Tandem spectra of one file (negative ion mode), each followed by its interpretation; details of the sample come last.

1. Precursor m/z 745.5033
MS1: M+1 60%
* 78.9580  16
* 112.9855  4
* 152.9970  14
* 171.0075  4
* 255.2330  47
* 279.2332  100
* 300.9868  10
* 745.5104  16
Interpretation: Composition C40H74O10P-; not identified further. A better scan would help confirm this. Retention time: 9.3 min. Energy setting: 40.

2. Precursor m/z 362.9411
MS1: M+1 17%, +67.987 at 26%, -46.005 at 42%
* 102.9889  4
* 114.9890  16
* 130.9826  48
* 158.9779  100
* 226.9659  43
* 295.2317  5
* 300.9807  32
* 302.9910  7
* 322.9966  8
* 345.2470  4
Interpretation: Reads as inorganic or metal-containing ion. Confidence 0.80. Retention time: 9.3 min. Energy setting: 40.

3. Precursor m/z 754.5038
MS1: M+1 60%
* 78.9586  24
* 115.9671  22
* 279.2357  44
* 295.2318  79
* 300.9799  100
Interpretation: Tentative composition C41H73NO9P-. A better scan would help confirm this. Retention time: 9.4 min. Energy setting: 40.

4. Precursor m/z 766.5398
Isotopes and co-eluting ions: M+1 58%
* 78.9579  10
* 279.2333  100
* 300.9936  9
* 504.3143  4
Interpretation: Tentative composition C43H77NO8P-. Retention time: 9.4 min. Energy setting: 40.

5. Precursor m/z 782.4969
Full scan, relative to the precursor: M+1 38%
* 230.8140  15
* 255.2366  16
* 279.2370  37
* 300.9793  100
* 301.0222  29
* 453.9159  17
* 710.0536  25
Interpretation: Tentative composition C42H73NO10P-. A better scan would help confirm this. Retention time: 9.3 min. Energy setting: 40.

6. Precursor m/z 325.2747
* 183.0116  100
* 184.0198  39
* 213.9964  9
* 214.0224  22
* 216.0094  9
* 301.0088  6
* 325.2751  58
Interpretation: Likely formula C20H38O3 ([M-H]-, ion C20H37O3-). The spectrum may be mixed. Retention time: 9.3 min. Energy setting: 40.

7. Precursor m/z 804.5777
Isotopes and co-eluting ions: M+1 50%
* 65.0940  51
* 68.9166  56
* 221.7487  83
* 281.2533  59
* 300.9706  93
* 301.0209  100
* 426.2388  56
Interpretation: Composition C43H83NO10P-; not identified further. A better scan would help confirm this. Much of the strong signal is not assigned to this ion. Retention time: 9.4 min. Energy setting: 40.

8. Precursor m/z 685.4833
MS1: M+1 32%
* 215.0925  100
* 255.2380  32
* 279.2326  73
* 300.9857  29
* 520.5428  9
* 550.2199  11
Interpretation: Tentative composition C38H70O8P-. A better scan would help confirm this. Retention time: 9.4 min. Energy setting: 40.

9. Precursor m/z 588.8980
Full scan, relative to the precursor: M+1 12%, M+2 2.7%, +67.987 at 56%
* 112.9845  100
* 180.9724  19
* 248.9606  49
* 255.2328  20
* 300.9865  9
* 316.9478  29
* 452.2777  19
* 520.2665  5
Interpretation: Likely salt cluster ion: C9H5O14F6Na6-. Confidence 0.58. Retention time: 9.3 min. Energy setting: 40.

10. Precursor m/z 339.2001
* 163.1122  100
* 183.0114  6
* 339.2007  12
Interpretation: Likely formula C19H32O3S ([M-H]-, ion C19H31O3S-). Confidence 0.84. The spectrum may be mixed. Retention time: 9.3 min. Energy setting: 40.
Ranked candidates for C19H32O3S [M-H]-: 0.06 4-tridecylbenzenesulfonic acid, CCCCCCCCCCCCCc1ccc(S(=O)(=O)O)cc1; 0.04 4-tridecan-3-ylbenzenesulfonic acid, CCCCCCCCCCC(CC)c1ccc(S(=O)(=O)O)cc1; 0.03 2-tridecylbenzenesulfonic acid, CCCCCCCCCCCCCc1ccccc1S(=O)(=O)O; 0.87 something else

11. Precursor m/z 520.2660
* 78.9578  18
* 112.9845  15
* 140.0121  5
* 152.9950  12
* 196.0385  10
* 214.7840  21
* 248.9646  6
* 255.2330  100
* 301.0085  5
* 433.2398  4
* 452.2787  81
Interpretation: Composition C22H44NNaO9P-; not identified further. This ion alone may not settle the call. The spectrum may be mixed. Retention time: 9.3 min. Energy setting: 40.

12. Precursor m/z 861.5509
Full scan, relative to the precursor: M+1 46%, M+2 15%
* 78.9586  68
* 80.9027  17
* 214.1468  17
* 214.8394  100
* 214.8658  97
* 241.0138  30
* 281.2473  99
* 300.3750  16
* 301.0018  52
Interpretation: Tentative composition C45H82O13P-. Retention time: 9.3 min. Energy setting: 40.

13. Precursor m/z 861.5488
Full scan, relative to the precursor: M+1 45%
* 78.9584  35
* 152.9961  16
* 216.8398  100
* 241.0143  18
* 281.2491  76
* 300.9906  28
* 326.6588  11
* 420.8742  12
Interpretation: Tentative composition C45H82O13P-. Retention time: 9.3 min. Energy setting: 40.

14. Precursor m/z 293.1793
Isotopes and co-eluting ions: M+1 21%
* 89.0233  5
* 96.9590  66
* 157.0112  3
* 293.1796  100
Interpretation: Formula candidates: C14H29O4S-, score 0.77. If right, neutral C14H30O4S, [M-H]-. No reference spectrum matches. Retention time: 9.3 min. Energy setting: 40.

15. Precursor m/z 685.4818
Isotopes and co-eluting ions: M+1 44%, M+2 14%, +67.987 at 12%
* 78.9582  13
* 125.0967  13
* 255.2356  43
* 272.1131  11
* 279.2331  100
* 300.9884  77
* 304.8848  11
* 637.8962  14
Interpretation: Composition C38H70O8P-; not identified further. Retention time: 9.4 min. Energy setting: 40.

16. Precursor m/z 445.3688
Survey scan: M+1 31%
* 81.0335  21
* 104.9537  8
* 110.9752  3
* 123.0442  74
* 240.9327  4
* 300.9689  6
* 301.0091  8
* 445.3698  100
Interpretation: Formula candidates: C29H49O3-, score 0.83. If right, neutral C29H50O3, [M-H]-. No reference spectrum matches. Retention time: 9.3 min. Energy setting: 40.

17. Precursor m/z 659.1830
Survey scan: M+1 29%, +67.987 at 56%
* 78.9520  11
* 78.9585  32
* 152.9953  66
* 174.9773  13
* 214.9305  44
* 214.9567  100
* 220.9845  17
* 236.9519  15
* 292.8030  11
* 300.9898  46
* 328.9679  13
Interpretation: Formula candidates: C23H40N4O12PS2-, score 0.18. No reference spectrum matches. Retention time: 9.4 min. Energy setting: 40.

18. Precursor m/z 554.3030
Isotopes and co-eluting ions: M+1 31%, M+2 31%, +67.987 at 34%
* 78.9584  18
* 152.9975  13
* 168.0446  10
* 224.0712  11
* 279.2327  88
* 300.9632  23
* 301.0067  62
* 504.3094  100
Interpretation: Tentative composition C26H50ClNO7P-. Retention time: 9.3 min. Energy setting: 40.

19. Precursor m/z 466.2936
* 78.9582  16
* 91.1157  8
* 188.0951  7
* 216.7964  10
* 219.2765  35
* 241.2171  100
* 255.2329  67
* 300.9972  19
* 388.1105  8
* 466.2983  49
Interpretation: Composition C22H45NO7P-; not identified further. A better scan would help confirm this. The spectrum may be mixed. Retention time: 9.3 min. Energy setting: 40.

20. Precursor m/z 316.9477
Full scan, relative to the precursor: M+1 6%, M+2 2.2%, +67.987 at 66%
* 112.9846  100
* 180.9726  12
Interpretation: Likely salt cluster ion: C5HO6F6Na2-. Confidence 0.95. Retention time: 9.3 min. Energy setting: 40.

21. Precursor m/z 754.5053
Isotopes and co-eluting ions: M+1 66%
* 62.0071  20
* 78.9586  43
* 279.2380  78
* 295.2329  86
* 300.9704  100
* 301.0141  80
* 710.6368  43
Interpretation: Tentative composition C41H73NO9P-. A better scan would help confirm this. Much of the strong signal is not assigned to this ion. Retention time: 9.4 min. Energy setting: 40.

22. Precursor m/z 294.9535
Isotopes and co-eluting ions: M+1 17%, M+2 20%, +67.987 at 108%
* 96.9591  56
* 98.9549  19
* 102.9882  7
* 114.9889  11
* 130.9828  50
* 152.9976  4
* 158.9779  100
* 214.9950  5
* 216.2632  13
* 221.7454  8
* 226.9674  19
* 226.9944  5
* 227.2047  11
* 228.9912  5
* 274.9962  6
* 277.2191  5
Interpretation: Reads as inorganic or metal-containing ion. Confidence 0.80. Retention time: 9.3 min. Energy setting: 40.

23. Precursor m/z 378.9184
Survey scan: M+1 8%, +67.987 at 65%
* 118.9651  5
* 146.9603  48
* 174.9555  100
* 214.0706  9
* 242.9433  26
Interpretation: Reads as inorganic or metal-containing ion. Confidence 0.80. Retention time: 9.3 min. Energy setting: 40.

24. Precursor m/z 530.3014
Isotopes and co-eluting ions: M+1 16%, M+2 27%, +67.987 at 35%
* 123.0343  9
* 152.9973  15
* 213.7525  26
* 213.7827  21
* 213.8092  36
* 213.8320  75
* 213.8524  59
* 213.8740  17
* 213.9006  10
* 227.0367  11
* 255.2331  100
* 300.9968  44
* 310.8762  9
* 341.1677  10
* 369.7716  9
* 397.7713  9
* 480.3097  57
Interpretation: Composition C24H50ClNO7P-; not identified further. A better scan would help confirm this. Much of the strong signal is not assigned to this ion. Retention time: 9.4 min. Energy setting: 40.

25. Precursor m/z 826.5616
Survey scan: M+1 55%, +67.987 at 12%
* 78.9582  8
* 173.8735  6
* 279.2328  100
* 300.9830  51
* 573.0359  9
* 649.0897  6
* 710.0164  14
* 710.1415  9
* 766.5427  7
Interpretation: Tentative composition C45H81NO10P-. Retention time: 9.4 min. Energy setting: 40.

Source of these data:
Organism: Triticum aestivum
MS platform: Thermo Q Exactive HF-X Orbitrap
Extract: 80% methanol
Strain: Zhoumai 22
Method: negative polarity, C18
Material: grain
Sample metadata: cultivar: ZM22; sample source: wheat grains
Dataset: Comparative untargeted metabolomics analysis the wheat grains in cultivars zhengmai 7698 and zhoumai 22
